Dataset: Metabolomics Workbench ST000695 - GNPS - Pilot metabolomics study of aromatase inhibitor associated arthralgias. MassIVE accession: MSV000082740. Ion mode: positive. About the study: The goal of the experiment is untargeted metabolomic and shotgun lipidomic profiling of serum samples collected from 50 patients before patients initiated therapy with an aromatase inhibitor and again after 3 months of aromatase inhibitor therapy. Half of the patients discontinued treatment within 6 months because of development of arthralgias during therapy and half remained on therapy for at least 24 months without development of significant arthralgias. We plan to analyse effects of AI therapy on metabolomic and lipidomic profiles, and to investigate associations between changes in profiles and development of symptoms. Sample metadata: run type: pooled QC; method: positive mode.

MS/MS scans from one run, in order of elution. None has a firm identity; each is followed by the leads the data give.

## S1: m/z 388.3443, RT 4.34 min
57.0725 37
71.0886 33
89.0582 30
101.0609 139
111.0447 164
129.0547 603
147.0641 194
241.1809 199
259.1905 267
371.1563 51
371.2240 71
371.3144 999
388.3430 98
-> Peaks explained: 371.3144 C22H43O4+, 259.1905 C14H27O4+, 129.0547 C6H9O3+, 111.0447 C6H7O2+, 101.0609 C5H9O2+. Likely Di(2-ethylhexyl) adipate, CCCCC(CC)COC(=O)CCCCC(=O)OCC(CC)CCCC (C22H42O4, [M+NH4]+). Class: Fatty Acyls. Estimated probability 0.85.
Possible structures for C22H42O4 [M+NH4]+ (probability): Di(2-ethylhexyl) adipate, CCCCC(CC)COC(=O)CCCCC(=O)OCC(CC)CCCC: 85%; Dioctyl adipate, CCCCCCCCOC(=O)CCCCC(=O)OCCCCCCCC: 7%; other: 8%

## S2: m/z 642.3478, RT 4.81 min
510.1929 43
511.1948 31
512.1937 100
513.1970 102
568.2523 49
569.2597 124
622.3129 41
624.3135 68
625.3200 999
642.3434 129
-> Formula: undetermined. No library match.

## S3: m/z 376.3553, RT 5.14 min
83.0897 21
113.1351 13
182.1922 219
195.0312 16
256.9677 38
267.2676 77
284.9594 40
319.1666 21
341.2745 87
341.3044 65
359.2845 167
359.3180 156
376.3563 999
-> Best ion formula, uncertain: C25H46NO+.

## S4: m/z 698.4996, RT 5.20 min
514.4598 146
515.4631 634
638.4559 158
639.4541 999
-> Tentative formulas, best first: C42H68NO7+ 0.13. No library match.

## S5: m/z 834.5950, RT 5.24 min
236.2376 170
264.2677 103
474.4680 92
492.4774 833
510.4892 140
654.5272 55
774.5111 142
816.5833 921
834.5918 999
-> Precursor loses C12H20O10 to 510.4892. Assigned ions: 816.5833 C44H82NO12+, 492.4774 C32H62NO2+. A weak lead: Hex2Cer 32:1;O2, C44H83NO13, [M+H]+. Estimated probability 0.57.

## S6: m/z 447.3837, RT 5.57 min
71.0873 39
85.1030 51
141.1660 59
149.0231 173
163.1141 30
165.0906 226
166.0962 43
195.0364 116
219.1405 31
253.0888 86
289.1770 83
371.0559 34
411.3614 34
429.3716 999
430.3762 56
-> Tentatively Tocopherylquinone, CC1=C(C)C(=O)C(CCC(C)(O)CCCC(C)CCCC(C)CCCC(C)C)=C(C)C1=O or a related isomer (C29H50O3, [M+H]+). This scan alone may not settle the call. Estimated probability 0.50.
Possible structures for C29H50O3 [M+H]+ (probability): Tocopherylquinone, CC1=C(C)C(=O)C(CCC(C)(O)CCCC(C)CCCC(C)CCCC(C)C)=C(C)C1=O: 28%; Cc1c(C)c2c(c(C)c1O)CCC(C)(CCCC(C)CCCC(C)CCCC(C)(C)O)O2: 17%; Cc1c(O)c(C)c2c(c1CO)OC(C)(CCCC(C)CCCC(C)CCCC(C)C)CC2: 7%; Cc1c(C)c2c(c(C)c1O)CCC(C)(CCCC(C)CC(O)CC(C)CCCC(C)C)O2: 7%; 13-hydroxy-alpha-tocopherol, Cc1c(C)c2c(c(C)c1O)CCC(C)(CCCC(C)CCCC(C)CCCC(C)CO)O2: 4%; other: 37%

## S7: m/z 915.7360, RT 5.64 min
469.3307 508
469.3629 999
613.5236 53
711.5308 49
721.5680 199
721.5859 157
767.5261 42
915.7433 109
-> Best ion formula, uncertain: C58H100NaO6+. This scan alone may not settle the call. Estimated probability 0.84.

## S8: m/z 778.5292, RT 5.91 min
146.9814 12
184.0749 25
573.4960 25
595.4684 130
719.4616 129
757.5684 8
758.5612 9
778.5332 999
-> Precursor loses C3H9N to 719.4616. Best ion formula, uncertain: C42H78NNaO8P+. Estimated probability 0.51.

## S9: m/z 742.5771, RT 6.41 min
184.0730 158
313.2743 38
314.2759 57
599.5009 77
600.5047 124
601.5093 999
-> A weak lead: PC O-34:3, C42H80NO7P, [M+H]+. This scan alone may not settle the call. Estimated probability 0.54.

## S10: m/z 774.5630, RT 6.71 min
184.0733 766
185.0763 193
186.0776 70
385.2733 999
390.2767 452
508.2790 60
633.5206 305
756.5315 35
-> Peaks explained: 390.2767 C20H41NO4P+, 184.0733 C5H15NO4P+. A weak lead: PS O-36:2, C42H80NO9P, [M+H]+. Estimated probability 0.65.

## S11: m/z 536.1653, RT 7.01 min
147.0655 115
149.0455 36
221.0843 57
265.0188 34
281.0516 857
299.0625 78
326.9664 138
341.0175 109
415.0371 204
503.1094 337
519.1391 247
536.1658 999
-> Likely siloxane background ion. Estimated probability 0.95.

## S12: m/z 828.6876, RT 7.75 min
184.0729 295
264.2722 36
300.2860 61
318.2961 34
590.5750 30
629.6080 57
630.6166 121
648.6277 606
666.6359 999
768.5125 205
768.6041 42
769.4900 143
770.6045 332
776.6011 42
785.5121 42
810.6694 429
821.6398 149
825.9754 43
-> Precursor loses C6H10O5 to 666.6359, C6H12O6 to 648.6277. Fragment formulas: 666.6359 C42H84NO4+, 648.6277 C42H82NO3+. A weak lead: HexCer 42:1;O3, C48H93NO9, [M+H]+. Estimated probability 0.53.

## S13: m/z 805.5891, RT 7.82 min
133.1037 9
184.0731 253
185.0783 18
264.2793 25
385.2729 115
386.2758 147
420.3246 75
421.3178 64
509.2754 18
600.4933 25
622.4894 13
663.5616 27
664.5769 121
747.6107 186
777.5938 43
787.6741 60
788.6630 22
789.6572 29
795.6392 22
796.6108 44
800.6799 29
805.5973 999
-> Precursor loses C2H8NO4P to 664.5769. Best ion formula, uncertain: C47H83NO7P+. The selected precursor is its M+1 isotope peak. Estimated probability 0.76.

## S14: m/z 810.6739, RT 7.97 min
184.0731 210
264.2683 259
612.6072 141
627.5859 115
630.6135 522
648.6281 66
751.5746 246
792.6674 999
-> Precursor loses H2O to 792.6674, C6H12O6 to 630.6135. A weak lead: HexCer 42:2;O2, C48H91NO8, [M+H]+. Estimated probability 0.55.

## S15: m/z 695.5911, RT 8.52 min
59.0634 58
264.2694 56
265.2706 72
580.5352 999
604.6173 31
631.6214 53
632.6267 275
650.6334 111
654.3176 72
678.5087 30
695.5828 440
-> Best ion formula, uncertain: C41H79N2O6+. Another ion of the same compound would help confirm this. Estimated probability 0.60.

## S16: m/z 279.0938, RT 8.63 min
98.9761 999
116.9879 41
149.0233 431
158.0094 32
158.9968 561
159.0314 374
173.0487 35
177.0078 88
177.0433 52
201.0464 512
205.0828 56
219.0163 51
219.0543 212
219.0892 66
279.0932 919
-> The ion is C18H16OP+. Much of the strong signal is not assigned to this ion.

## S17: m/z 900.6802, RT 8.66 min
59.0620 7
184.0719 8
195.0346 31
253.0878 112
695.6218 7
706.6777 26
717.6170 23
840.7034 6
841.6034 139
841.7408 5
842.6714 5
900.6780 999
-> Fragments: 841.6034 C49H87NaO7P+, 253.0878 C16H13O3+. Ion C52H96NNaO7P+, likely [M+Na]+ of C52H96NO7P; structure open. Class: Glycerophospholipids. Estimated probability 0.74.

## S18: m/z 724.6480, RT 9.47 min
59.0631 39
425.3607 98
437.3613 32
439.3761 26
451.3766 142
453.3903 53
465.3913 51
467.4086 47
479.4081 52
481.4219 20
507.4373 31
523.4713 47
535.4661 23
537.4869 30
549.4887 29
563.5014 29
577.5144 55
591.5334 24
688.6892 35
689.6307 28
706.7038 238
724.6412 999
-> Best ion formula, uncertain: C44H86NO6+. This scan alone may not settle the call. Estimated probability 0.78.

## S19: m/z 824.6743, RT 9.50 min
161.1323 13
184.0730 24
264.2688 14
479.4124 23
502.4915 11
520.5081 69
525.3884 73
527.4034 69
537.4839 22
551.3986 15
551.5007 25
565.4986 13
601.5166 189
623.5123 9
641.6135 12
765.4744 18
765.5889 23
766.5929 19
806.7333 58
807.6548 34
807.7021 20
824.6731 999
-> Precursor loses NH3 to 807.6548. Best ion formula, uncertain: C52H90NO6+. This scan alone may not settle the call. Estimated probability 0.88.

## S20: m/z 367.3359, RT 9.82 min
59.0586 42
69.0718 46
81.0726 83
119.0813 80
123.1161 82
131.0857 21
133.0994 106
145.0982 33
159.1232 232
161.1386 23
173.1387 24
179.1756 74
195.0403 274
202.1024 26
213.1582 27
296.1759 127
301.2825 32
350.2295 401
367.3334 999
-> Small ions: 159.1232 C6H15N4O+, 131.0857 C10H11+, 119.0813 C4H11N2O2+. Formula: undetermined. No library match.

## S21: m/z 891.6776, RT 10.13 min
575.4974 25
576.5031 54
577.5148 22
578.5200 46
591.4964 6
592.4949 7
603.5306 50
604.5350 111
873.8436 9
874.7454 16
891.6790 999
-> Best ion formula, uncertain: C55H96KO6+.

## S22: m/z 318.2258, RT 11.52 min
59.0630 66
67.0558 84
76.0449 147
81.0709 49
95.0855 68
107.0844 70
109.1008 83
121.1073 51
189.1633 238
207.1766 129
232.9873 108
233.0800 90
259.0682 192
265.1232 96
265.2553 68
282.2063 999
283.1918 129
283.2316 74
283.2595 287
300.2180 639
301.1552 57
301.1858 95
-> Precursor loses H2O to 300.2180, H2O + NH3 to 283.1918, 2 H2O to 282.2063. Small ions: 109.1008 C8H13+, 95.0855 C7H11+. Tentative formulas, best first: C16H32NO5+ 0.90. The first would be C16H31NO5 as [M+H]+. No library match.
